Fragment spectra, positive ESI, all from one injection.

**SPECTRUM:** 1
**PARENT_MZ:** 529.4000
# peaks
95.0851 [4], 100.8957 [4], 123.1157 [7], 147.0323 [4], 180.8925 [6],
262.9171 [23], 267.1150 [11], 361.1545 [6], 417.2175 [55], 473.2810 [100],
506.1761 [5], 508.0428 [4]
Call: Ion formula probably C32H53N2O4+. A better scan would help confirm this. Much of the strong signal is not assigned to this ion. RT = 1952 s

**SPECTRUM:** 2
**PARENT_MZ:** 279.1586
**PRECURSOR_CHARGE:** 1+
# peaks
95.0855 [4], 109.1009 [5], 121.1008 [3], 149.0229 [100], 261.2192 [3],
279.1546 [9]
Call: Ion C16H23O4+, likely [M+H]+ of C16H22O4; structure open. RT = 1817 s.
Peak assignments: 109.1009 C8H13+; 149.0229 C8H5O3+
Candidates for C16H22O4 [M+H]+, with the chance of each: 0.30 Dibutyl phthalate, CCCCOC(=O)c1ccccc1C(=O)OCCCC; 0.07 Diisobutyl phthalate, CC(C)COC(=O)c1ccccc1C(=O)OCC(C)C; 0.05 MEHP, CCCCC(CC)COC(=O)c1ccccc1C(=O)O; 0.58 none of these

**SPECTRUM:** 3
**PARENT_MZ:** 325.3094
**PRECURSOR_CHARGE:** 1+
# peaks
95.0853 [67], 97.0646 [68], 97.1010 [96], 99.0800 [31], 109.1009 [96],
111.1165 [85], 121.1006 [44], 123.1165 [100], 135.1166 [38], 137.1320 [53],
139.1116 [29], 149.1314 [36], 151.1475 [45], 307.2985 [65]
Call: Ion C21H41O2+, likely [M+H]+ of C21H40O2; structure open. RT = 1779 s.
Peak assignments: 95.0853 C7H11+; 97.0646 C6H9O+; 97.1010 C7H13+; 99.0800 C6H11O+; 109.1009 C8H13+; 111.1165 C8H15+; 121.1006 C9H13+; 123.1165 C9H15+; 135.1166 C10H15+; 137.1320 C10H17+; 139.1116 C9H15O+; 149.1314 C11H17+; 151.1475 C11H19+; 307.2985 C21H39O+ (H2O lost)

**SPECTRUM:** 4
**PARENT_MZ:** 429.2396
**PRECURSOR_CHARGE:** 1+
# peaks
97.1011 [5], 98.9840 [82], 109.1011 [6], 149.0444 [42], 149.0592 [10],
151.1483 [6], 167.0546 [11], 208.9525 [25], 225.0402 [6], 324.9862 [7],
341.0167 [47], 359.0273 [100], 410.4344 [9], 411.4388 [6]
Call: Reads as siloxane background ion. RT = 1932 s

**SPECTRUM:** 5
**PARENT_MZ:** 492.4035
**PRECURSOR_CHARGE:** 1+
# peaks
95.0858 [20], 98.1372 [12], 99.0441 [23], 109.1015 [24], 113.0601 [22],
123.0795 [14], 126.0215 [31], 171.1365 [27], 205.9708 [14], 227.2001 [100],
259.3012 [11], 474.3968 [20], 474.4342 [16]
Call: Ion formula probably C30H54NO4+. A better scan would help confirm this. RT = 1941 s.
Peak assignments: 95.0858 C7H11+; 99.0441 C5H7O2+; 109.1015 C8H13+; 113.0601 C6H9O2+; 123.0795 C8H11O+; 227.2001 C14H27O2+

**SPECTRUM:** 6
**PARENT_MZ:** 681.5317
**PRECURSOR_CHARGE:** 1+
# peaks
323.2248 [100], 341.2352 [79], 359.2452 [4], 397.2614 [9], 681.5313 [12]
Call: Ranked ion formulas (unconfirmed): C37H79O6P2+ 0.61; C39H74N2O5P+ 0.25. If right, neutral C37H78O6P2, [M+H]+. If C37H79O6P2+: peaks explained: 397.2614 C19H43O4P2+, 341.2352 C16H39O3P2+. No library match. RT = 1863 s

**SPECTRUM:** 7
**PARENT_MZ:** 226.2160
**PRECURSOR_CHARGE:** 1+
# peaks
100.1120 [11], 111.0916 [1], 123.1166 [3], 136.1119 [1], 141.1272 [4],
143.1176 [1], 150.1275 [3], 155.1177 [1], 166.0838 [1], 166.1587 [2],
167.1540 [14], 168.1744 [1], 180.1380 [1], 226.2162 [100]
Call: Ion formula probably C14H28NO+. A better scan would help confirm this. RT = 1824 s.
Peak assignments: 100.1120 C6H14N+; 123.1166 C9H15+; 141.1272 C9H17O+ (C5H11N lost); 166.1587 C11H20N+ (C3H8O lost); 168.1744 C11H22N+ (C3H6O lost); 226.2162 precursor

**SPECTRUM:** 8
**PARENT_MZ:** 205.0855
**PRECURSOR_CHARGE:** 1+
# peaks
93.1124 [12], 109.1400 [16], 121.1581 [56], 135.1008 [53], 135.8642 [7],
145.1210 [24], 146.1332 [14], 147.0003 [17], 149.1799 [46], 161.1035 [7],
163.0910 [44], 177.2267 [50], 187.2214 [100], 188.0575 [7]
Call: The ion is C12H13O3+. A better scan would help confirm this. Much of the strong signal is not assigned to this ion. RT = 1965 s

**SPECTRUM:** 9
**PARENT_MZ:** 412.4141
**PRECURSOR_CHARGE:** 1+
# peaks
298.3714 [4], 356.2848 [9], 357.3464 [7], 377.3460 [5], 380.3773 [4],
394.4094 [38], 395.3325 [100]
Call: Ion formula probably C26H54NO2+. Much of the strong signal is not assigned to this ion. RT = 1779 s

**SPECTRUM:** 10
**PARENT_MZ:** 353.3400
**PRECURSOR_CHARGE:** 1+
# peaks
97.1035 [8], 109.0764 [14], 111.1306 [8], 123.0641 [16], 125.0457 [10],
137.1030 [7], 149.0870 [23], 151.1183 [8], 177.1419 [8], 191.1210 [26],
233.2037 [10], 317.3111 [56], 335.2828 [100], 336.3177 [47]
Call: The ion is C23H45O2+. A better scan would help confirm this. Much of the strong signal is not assigned to this ion. RT = 1975 s

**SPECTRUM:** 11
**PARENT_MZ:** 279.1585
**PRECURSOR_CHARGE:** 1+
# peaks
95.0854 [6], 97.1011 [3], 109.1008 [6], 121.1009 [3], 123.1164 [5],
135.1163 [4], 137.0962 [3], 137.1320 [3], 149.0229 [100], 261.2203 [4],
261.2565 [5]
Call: Ion C16H23O4+, likely [M+H]+ of C16H22O4; structure open. Class: Benzene and substituted derivatives. RT = 1752 s.
Peak assignments: 95.0854 C7H11+; 109.1008 C8H13+; 123.1164 C9H15+; 149.0229 C8H5O3+
Candidates for C16H22O4 [M+H]+, with the chance of each: 0.30 Dibutyl phthalate, CCCCOC(=O)c1ccccc1C(=O)OCCCC; 0.07 Diisobutyl phthalate, CC(C)COC(=O)c1ccccc1C(=O)OCC(C)C; 0.05 MEHP, CCCCC(CC)COC(=O)c1ccccc1C(=O)O; 0.58 none of these

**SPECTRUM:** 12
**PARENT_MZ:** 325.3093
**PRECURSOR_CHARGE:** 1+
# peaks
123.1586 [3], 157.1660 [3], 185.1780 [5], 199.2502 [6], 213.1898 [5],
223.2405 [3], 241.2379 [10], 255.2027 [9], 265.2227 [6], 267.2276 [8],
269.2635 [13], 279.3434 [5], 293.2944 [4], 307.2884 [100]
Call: The ion is C21H41O2+. A better scan would help confirm this. Much of the strong signal is not assigned to this ion. RT = 1846 s

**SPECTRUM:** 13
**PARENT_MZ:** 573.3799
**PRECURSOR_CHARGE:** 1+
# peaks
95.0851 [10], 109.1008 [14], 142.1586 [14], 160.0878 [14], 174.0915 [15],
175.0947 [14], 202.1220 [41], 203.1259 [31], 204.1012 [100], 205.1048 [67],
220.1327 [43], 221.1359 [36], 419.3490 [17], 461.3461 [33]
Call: Small ions: 142.1586 C9H20N+, 109.1008 C8H13+, 95.0851 C7H11+. No confident formula. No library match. RT = 1799 s

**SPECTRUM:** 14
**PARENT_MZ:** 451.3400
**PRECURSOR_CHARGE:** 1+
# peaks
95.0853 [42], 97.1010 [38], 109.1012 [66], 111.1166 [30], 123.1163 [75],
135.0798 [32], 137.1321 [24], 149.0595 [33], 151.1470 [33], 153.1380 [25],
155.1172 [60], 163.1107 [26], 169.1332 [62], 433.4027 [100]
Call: Small ions: 153.1380 C9H17N2+, 151.1470 C11H19+, 137.1321 C10H17+, 123.1163 C9H15+, 111.1166 C8H15+, 109.1012 C8H13+, 97.1010 C7H13+, 95.0853 C7H11+. No confident formula. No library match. RT = 1935 s

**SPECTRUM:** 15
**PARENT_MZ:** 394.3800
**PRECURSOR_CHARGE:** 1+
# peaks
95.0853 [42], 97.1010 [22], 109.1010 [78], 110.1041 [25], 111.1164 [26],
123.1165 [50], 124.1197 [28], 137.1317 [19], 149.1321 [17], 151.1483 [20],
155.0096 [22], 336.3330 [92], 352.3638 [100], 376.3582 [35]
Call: Small ions: 151.1483 C11H19+, 149.1321 C11H17+, 137.1317 C10H17+, 123.1165 C9H15+, 111.1164 C8H15+, 109.1010 C8H13+, 97.1010 C7H13+, 95.0853 C7H11+. No confident formula. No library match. RT = 1915 s

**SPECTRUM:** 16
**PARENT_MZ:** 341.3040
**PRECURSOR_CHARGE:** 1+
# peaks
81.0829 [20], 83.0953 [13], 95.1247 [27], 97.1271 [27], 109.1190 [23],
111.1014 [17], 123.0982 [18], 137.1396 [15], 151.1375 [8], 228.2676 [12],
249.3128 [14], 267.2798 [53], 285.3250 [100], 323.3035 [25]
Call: The ion is C21H41O3+. A better scan would help confirm this. Much of the strong signal is not assigned to this ion. RT = 1829 s

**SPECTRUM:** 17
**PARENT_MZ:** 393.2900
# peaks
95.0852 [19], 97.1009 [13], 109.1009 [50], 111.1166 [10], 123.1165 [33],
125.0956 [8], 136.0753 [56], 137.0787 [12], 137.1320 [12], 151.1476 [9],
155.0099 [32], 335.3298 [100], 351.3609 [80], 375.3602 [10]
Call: Small ions: 151.1476 C11H19+, 137.1320 C10H17+, 123.1165 C9H15+, 111.1166 C8H15+, 109.1009 C8H13+, 97.1009 C7H13+, 95.0852 C7H11+. No confident formula. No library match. RT = 1921 s

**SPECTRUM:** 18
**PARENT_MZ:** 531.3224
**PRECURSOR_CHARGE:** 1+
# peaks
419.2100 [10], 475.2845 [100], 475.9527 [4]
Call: Ion formula probably C34H39N6+. RT = 1949 s.
Peak assignments: 419.2100 C27H25N5+•; 475.2845 C32H35N4+ (C2H4N2 lost)

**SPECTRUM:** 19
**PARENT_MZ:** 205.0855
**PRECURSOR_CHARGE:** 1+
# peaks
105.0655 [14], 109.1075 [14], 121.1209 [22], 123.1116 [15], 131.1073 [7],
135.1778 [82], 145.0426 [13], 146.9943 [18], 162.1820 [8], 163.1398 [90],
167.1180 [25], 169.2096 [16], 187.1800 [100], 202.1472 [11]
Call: The ion is C12H13O3+. A better scan would help confirm this. Much of the strong signal is not assigned to this ion. RT = 1775 s

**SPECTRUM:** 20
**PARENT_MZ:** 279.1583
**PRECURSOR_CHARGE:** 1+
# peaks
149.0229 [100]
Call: [M+H]+ of C16H22O4; a weak lead is Dibutyl phthalate, CCCCOC(=O)c1ccccc1C(=O)OCCCC or something close to it. Class: Benzene and substituted derivatives. RT = 1946 s.
Peak assignments: 149.0229 C8H5O3+
Candidates for C16H22O4 [M+H]+, with the chance of each: 0.52 Dibutyl phthalate, CCCCOC(=O)c1ccccc1C(=O)OCCCC; 0.07 Diisobutyl phthalate, CC(C)COC(=O)c1ccccc1C(=O)OCC(C)C; 0.05 MEHP, CCCCC(CC)COC(=O)c1ccccc1C(=O)O; 0.36 none of these

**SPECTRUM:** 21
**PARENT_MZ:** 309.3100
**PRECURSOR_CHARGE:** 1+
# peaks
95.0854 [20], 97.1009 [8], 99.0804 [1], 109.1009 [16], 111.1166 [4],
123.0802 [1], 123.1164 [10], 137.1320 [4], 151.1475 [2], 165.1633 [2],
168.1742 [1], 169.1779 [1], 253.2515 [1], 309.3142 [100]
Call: Small ions: 109.1009 C8H13+, 99.0804 C6H11O+, 97.1009 C7H13+, 95.0854 C7H11+. No confident formula. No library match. RT = 1966 s

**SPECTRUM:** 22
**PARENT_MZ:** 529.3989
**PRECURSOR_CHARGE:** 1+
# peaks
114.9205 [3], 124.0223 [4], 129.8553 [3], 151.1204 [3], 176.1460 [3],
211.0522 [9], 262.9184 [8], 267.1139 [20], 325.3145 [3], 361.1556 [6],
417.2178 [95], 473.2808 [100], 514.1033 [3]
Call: The ion is C32H53N2O4+. Another ion of the same compound would help confirm this. Much of the strong signal is not assigned to this ion. RT = 1880 s

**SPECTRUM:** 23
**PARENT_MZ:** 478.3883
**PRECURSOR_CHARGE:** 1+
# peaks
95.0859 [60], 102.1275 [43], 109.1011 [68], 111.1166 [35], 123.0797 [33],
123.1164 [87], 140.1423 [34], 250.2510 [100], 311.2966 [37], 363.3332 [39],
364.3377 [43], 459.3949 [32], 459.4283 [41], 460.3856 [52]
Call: Ion formula probably C29H52NO4+. RT = 1920 s.
Peak assignments: 95.0859 C7H11+; 102.1275 C6H16N+; 109.1011 C8H13+; 111.1166 C8H15+; 123.0797 C8H11O+; 123.1164 C9H15+; 140.1423 C9H18N+; 250.2510 C17H32N+

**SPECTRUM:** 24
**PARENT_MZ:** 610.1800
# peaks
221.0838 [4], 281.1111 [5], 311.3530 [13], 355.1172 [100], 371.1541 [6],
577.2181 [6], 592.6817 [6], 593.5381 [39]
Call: Reads as siloxane background ion. A better scan would help confirm this. RT = 1796 s

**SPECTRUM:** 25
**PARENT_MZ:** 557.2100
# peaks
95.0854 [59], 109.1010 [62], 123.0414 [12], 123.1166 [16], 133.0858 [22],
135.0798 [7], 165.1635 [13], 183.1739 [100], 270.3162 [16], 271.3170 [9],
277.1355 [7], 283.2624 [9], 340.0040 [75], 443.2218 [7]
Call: Small ions: 165.1635 C12H21+, 123.1166 C9H15+, 109.1010 C8H13+, 95.0854 C7H11+. No confident formula. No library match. RT = 1890 s

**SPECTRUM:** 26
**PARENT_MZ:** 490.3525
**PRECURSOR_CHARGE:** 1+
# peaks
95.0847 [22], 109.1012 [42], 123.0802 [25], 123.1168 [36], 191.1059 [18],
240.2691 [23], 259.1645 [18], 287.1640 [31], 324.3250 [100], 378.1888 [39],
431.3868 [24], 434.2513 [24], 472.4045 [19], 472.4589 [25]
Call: Small ions: 123.1168 C9H15+, 109.1012 C8H13+, 95.0847 C7H11+. No confident formula. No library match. RT = 1965 s

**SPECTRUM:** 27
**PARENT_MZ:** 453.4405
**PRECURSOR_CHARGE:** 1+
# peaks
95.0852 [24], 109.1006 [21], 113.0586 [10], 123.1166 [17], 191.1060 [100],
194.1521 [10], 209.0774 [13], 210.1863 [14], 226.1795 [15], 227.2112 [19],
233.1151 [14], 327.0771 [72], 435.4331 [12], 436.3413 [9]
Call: Ion formula probably C28H57N2O2+. RT = 1769 s

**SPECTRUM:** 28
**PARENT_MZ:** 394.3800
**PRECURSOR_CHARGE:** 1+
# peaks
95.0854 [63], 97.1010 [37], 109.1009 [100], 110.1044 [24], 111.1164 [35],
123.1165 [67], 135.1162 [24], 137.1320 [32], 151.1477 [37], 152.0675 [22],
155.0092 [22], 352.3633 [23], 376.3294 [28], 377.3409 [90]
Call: Small ions: 151.1477 C11H19+, 137.1320 C10H17+, 135.1162 C10H15+, 123.1165 C9H15+, 111.1164 C8H15+, 109.1009 C8H13+, 97.1010 C7H13+, 95.0854 C7H11+. No confident formula. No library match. RT = 1765 s

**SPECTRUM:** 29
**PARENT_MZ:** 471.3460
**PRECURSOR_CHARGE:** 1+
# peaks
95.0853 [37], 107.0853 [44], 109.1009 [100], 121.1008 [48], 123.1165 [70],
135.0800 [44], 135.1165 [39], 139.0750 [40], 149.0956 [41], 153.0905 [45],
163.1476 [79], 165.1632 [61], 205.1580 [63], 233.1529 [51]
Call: Ion C30H47O4+, likely [M+H]+ of C30H46O4; structure open. RT = 1869 s.
Peak assignments: 95.0853 C7H11+; 107.0853 C8H11+; 109.1009 C8H13+; 121.1008 C9H13+; 123.1165 C9H15+; 135.0800 C9H11O+; 135.1165 C10H15+; 139.0750 C8H11O2+; 149.0956 C10H13O+; 153.0905 C9H13O2+; 163.1476 C12H19+; 165.1632 C12H21+; 205.1580 C14H21O+; 233.1529 C15H21O2+

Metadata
Organism or sample type: Homo sapiens
Instrument: LTQ Orbitrap Velos
Run details: method: lipidomics LC-MS/MS, HSST3 column, positive mode; treatment: icMERS-CoV infection; material: primary lung fibroblasts; time: 48 h
Project: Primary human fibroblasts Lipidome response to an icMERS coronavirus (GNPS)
